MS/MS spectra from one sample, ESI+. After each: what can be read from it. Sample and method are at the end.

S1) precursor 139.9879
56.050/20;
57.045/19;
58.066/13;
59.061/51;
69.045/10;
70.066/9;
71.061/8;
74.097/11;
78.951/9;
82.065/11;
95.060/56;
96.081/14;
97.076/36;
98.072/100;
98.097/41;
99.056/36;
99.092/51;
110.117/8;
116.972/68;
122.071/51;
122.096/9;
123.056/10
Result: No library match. No confident formula. It comes off at 11.1 min.

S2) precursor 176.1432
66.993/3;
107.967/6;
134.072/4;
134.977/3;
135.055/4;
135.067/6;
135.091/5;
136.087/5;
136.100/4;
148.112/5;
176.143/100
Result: Ion formula probably C12H18N+. The call may need more than this one scan. It comes off at 11.2 min.

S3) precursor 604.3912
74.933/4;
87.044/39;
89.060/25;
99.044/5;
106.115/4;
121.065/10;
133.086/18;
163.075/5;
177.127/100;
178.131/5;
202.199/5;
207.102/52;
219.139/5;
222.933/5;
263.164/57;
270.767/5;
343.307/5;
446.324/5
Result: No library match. Formula candidates: C27H58NO13+ 0.09. It comes off at 11.2 min.

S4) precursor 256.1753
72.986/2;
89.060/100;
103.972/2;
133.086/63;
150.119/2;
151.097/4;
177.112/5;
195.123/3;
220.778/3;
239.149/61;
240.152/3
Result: [M+NH4]+ of C10H22O6; probably pentaethylene glycol, OCCOCCOCCOCCOCCO or a near isomer. Likely class: Organooxygen compounds. It comes off at 11.2 min.
Peaks:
  m/z 239.149 C10H23O6+ (loss of NH3)
  m/z 177.112 C8H17O4+ (loss of C2H9NO2)
  m/z 133.086 C6H13O3+ (loss of C4H13NO3)
  m/z 89.060 C4H9O2+ (loss of C6H17NO4)
Ranked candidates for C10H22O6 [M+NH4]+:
  46% pentaethylene glycol, OCCOCCOCCOCCOCCO
  54% not listed

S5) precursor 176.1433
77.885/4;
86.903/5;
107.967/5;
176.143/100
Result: Ion formula probably C12H18N+. It comes off at 11.6 min.

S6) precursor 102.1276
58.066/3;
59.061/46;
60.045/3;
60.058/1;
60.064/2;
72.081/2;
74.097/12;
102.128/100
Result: C6H16N+; most likely C6H15N as [M+H]+. No structure assigned. It comes off at 11.7 min.

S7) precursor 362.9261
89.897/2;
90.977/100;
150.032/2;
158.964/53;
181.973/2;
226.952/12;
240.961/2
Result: Probably not a sample metabolite as such: salt cluster ion, C5H5O10Na6+. It comes off at 11.8 min.

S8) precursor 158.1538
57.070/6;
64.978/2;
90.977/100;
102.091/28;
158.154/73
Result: Ion formula probably C9H20NO+. The call may need more than this one scan. It comes off at 11.9 min.

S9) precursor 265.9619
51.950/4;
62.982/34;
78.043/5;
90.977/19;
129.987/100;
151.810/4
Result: Likely inorganic or metal-containing ion. It comes off at 11.9 min.

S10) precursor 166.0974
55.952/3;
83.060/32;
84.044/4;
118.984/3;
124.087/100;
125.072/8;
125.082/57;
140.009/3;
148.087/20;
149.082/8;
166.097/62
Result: C8H12N3O+; most likely C8H11N3O as [M+H]+. No structure assigned. It comes off at 11.9 min.
Peaks:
  m/z 166.097 precursor
  m/z 148.087 C8H10N3+ (loss of H2O)
  m/z 125.072 C6H9N2O+ (loss of C2H3N)
  m/z 124.087 C6H10N3+ (loss of C2H2O)
  m/z 84.044 C4H6NO+ (loss of C4H6N2)
  m/z 83.060 C4H7N2+ (loss of C4H5NO)
Ranked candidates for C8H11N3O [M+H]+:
  9% N-(2,5-dimethylpyrimidin-4-yl)acetamide, CC(=O)Nc1nc(C)ncc1C (in silico)
  4% CC(=O)Nc1cnc(C)nc1C (in silico)
  4% CC(=O)Nc1nc(C)cnc1C (in silico)
  83% not listed

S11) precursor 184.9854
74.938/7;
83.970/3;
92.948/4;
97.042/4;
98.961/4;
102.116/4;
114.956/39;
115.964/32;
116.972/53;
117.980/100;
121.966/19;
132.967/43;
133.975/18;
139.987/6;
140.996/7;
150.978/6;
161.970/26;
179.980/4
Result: Likely inorganic or metal-containing ion. It comes off at 12.0 min.

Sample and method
Instrument: Q Exactive
Study design: NIST SRM 1950 human serum was extracted and serially diluted to benchmark feature-based molecular networking. Dilution factors were run in triplicate with control samples, blanks, QCs and washes.
Run type: blank
Method: C18 Polar column, Q Exactive, LC-MS/MS
Title: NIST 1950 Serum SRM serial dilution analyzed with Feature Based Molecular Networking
